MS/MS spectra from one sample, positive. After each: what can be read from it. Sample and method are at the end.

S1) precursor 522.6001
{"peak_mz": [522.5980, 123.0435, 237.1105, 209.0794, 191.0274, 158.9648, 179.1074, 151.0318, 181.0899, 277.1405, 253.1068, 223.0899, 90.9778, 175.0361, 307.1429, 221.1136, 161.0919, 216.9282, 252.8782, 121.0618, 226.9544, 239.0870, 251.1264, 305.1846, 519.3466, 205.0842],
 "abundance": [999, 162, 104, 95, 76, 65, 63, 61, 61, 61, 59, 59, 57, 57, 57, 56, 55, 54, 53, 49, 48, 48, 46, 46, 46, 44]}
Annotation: Tentative composition C36H76N+. tR 720 s.

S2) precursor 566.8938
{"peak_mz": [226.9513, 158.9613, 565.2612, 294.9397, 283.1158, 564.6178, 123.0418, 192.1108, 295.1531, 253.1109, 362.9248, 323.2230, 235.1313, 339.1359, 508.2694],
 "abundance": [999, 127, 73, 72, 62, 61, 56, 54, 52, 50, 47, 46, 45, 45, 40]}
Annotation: Reads as inorganic or metal-containing ion. This scan alone may not settle the call. Estimated probability 0.74. tR 725 s.

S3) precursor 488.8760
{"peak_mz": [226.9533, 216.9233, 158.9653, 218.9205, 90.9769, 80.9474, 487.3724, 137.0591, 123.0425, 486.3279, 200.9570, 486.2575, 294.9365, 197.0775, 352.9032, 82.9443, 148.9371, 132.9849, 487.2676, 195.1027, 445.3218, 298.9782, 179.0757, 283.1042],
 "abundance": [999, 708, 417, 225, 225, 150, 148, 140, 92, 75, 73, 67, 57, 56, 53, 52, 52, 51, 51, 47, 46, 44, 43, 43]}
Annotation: Reads as inorganic or metal-containing ion. Estimated probability 0.80. tR 721 s.

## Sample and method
Organism: Homo sapiens
Mass spectrometer: maXis
Sample: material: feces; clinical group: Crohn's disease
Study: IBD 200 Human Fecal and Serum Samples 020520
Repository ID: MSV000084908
